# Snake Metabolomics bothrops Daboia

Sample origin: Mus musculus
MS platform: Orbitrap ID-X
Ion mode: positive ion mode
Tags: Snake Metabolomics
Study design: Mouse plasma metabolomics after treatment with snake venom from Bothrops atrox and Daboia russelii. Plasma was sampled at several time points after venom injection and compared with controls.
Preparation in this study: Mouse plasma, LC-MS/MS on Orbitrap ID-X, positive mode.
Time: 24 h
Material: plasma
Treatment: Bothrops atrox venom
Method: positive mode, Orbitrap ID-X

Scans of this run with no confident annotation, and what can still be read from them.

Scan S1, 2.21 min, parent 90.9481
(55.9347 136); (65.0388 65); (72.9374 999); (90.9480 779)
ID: Reads as iron adduct ion (FeH3O2+). This scan alone may not settle the call. Confidence 0.90.

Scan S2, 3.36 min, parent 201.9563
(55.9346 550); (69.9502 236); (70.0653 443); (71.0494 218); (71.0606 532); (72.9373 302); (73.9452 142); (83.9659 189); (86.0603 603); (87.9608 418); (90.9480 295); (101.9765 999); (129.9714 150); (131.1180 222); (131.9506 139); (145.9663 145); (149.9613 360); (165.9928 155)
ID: Reads as inorganic or metal-containing ion. Confidence 0.80.

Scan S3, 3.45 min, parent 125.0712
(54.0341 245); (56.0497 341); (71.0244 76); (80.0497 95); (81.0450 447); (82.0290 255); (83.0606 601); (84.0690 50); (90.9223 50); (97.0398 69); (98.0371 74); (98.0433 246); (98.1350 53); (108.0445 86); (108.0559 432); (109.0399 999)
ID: Likely formula C6H8N2O ([M+H]+, ion C6H9N2O+). Confidence 0.88.
Peaks: 109.0399 C5H5N2O+; 108.0445 C6H6NO+; 97.0398 C4H5N2O+; 83.0606 C4H7N2+; 82.0290 C4H4NO+; 81.0450 C4H5N2+; 80.0497 C5H6N+; 71.0244 C2H3N2O+; 56.0497 C3H6N+; 54.0341 C3H4N+

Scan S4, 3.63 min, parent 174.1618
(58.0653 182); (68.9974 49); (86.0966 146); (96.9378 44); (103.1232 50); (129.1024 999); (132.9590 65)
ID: No annotation.

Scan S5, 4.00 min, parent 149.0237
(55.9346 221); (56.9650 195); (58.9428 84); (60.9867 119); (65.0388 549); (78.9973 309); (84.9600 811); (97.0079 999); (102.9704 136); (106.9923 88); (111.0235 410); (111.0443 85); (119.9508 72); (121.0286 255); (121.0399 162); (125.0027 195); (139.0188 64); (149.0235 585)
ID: Best ion formula, uncertain: C8H5O3+. Some main peaks are unassigned, so the spectrum may be mixed.

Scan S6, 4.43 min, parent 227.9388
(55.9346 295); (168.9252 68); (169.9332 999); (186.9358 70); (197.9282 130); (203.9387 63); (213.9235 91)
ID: Reads as inorganic or metal-containing ion. Confidence 0.80.

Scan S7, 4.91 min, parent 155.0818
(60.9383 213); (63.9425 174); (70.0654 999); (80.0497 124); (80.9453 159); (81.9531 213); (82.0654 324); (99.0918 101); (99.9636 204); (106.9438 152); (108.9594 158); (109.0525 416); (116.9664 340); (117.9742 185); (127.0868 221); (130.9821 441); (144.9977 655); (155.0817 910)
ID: The ion is C7H11N2O2+.

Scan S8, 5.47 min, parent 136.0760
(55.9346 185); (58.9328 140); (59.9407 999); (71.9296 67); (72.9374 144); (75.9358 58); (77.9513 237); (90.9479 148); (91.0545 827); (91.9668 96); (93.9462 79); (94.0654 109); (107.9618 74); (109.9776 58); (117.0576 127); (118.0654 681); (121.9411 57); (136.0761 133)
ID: The ion is C8H10NO+. May be an in-source fragment.
